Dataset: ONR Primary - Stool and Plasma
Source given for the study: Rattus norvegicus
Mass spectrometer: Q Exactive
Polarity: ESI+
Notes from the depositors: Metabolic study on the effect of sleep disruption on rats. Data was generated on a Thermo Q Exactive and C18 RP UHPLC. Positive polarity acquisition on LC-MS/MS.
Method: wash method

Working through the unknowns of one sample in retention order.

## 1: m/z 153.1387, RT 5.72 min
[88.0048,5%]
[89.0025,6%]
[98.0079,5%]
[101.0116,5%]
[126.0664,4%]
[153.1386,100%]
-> Ion formula C9H17N2+; adduct and structure open. A better scan would help confirm this.

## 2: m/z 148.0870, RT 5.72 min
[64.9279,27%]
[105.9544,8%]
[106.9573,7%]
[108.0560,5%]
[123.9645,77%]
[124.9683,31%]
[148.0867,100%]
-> Best ion formula, uncertain: C8H10N3+. Some main peaks are unassigned, so the spectrum may be mixed.

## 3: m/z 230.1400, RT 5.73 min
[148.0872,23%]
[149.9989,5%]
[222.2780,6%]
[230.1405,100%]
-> Likely formula C12H15N5 ([M+H]+, ion C12H16N5+). (p = 0.71).
Peak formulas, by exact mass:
  148.0872: C8H10N3+ loss of C4H6N2
  230.1405: precursor

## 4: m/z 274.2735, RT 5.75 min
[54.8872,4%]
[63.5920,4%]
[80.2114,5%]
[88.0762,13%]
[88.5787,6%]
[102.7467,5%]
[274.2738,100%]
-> Ion formula C16H36NO2+; adduct and structure open. A better scan would help confirm this.

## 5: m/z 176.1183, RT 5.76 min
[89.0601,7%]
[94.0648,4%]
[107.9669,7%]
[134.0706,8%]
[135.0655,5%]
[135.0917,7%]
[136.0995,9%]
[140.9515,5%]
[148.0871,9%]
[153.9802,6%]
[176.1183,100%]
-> Best ion formula, uncertain: C10H14N3+.

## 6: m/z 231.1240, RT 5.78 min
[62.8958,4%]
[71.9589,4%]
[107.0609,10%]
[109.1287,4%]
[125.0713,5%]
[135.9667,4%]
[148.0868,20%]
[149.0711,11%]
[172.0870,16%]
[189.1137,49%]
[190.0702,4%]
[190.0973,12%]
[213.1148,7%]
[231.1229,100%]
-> Losses from the precursor: H2O to 213.1148, C2H2O to 189.1137.

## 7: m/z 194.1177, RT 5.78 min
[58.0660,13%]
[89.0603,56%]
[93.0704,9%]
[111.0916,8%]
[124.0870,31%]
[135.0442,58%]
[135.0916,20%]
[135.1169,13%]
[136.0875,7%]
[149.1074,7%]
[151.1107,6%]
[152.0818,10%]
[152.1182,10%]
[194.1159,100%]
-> Losses from the precursor: C3H9N to 135.0442.

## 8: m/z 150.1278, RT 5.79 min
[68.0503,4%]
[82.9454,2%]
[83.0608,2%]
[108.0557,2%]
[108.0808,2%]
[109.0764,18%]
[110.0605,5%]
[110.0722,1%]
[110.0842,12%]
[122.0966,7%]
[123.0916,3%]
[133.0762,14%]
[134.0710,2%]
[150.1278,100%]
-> Ion formula C10H16N+; adduct and structure open.

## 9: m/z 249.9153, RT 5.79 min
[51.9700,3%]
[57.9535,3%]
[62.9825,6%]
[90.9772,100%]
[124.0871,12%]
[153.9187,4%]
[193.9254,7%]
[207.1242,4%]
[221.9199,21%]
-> Reads as inorganic or metal-containing ion. (p = 0.80)

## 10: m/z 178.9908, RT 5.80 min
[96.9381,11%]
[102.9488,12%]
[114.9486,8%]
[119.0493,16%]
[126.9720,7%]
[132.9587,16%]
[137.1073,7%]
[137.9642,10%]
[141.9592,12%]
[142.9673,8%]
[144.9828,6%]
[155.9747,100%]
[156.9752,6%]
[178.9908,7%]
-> Reads as inorganic or metal-containing ion. A better scan would help confirm this. (p = 0.78)

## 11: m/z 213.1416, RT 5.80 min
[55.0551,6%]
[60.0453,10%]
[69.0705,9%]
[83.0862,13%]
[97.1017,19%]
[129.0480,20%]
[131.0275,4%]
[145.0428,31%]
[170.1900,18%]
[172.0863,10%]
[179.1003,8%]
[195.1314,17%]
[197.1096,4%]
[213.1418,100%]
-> Losses from the precursor: H2O to 195.1314.

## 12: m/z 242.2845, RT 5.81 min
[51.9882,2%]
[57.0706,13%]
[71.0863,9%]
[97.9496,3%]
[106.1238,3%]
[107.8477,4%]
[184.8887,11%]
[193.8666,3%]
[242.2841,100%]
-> Ion formula C16H36N+; adduct and structure open.

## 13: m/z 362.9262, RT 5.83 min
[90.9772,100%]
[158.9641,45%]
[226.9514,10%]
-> Reads as salt cluster ion (C5H5O10Na6+). (p = 0.94)

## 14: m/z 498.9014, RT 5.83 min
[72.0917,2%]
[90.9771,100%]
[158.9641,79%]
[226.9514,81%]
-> Reads as salt cluster ion (C7H3O10F6Na6+). (p = 0.96)

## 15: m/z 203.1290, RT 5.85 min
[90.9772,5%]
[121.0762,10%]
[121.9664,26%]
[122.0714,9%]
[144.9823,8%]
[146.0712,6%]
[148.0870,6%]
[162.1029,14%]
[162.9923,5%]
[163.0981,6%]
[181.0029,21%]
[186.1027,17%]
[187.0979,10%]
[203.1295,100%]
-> Best ion formula, uncertain: C11H15N4+. (p = 0.72).
Peak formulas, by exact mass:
  121.0762: C7H9N2+ loss of C4H6N2
  122.0714: C6H8N3+ loss of C5H7N
  146.0712: C8H8N3+ loss of C3H7N
  148.0870: C8H10N3+ loss of C3H5N
  162.1029: C9H12N3+ loss of C2H3N
  163.0981: C8H11N4+ loss of C3H4
  186.1027: C11H12N3+ loss of NH3
  187.0979: C10H11N4+ loss of CH4
  203.1295: precursor

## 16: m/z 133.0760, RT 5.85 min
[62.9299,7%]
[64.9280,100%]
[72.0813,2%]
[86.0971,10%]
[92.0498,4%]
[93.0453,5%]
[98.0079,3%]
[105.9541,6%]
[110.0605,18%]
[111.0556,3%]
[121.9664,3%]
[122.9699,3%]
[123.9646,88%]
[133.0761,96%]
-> Best ion formula, uncertain: C8H9N2+. Another ion of the same compound would help confirm this. Some main peaks are unassigned, so the spectrum may be mixed.

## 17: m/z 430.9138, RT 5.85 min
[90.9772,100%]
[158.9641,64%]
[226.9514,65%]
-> Reads as salt cluster ion (C6H6O12Na7+). (p = 0.84)

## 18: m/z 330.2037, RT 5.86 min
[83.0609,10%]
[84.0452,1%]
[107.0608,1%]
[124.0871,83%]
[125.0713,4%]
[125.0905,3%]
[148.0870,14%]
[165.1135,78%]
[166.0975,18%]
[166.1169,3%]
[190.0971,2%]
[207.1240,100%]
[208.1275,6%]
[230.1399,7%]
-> Best ion formula, uncertain: C16H24N7O+. Another ion of the same compound would help confirm this. (p = 0.60).
Peak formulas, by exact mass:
  83.0609: C4H7N2+
  124.0871: C6H10N3+
  125.0713: C6H9N2O+
  148.0870: C8H10N3+
  165.1135: C8H13N4+
  166.0975: C8H12N3O+
  207.1240: C10H15N4O+
  230.1399: C12H16N5+

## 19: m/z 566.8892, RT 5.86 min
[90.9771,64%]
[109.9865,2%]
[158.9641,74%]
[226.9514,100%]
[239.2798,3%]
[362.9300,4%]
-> Reads as inorganic or metal-containing ion. (p = 0.80)

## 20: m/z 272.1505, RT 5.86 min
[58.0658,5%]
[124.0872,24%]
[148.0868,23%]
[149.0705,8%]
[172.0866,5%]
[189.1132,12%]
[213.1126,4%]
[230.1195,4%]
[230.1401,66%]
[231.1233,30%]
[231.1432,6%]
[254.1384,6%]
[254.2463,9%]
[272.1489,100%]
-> Losses from the precursor: C2H2O to 230.1401.

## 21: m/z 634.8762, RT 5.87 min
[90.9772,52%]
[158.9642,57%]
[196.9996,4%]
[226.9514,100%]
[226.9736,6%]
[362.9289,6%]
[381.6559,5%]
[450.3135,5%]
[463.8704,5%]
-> Reads as inorganic or metal-containing ion. (p = 0.80)

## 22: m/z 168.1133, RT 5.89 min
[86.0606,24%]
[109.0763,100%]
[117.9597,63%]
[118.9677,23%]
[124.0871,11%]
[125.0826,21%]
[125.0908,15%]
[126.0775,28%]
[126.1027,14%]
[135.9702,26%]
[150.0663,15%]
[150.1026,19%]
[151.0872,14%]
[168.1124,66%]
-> Likely formula C8H13N3O ([M+H]+, ion C8H14N3O+).

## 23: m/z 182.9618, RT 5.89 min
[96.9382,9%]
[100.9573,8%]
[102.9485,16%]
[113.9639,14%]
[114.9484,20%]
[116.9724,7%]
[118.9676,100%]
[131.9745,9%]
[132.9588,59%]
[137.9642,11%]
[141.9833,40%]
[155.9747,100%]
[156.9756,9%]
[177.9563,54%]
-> Reads as inorganic or metal-containing ion. (p = 0.80)

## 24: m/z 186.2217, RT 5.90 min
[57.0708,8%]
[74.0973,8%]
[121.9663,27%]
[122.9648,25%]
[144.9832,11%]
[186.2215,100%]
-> Ion formula C12H28N+; adduct and structure open.

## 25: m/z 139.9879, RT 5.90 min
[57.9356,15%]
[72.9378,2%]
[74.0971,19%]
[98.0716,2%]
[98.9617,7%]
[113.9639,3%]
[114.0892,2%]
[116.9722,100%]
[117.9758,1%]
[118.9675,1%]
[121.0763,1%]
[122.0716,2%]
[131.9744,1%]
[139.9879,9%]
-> Reads as nickel adduct ion (NiC4H6N2+). (p = 0.60)

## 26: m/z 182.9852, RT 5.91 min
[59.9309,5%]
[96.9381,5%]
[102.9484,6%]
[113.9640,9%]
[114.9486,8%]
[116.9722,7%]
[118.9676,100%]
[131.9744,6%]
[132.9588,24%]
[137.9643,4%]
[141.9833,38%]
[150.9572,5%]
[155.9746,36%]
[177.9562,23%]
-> Reads as inorganic or metal-containing ion. (p = 0.80)

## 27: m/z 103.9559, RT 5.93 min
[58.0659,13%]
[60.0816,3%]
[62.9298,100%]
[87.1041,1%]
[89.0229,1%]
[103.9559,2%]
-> Reads as inorganic or metal-containing ion. A better scan would help confirm this. (p = 0.77)

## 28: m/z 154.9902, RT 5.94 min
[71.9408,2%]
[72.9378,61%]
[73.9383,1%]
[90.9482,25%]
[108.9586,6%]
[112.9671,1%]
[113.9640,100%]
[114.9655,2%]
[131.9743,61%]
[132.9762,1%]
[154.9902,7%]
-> Reads as inorganic or metal-containing ion. (p = 0.80)

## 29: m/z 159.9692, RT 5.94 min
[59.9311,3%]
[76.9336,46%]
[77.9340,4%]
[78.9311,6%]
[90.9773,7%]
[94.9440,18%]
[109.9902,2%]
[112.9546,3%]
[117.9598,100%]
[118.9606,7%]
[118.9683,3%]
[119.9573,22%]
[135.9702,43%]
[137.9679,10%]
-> Reads as inorganic or metal-containing ion. (p = 0.80)
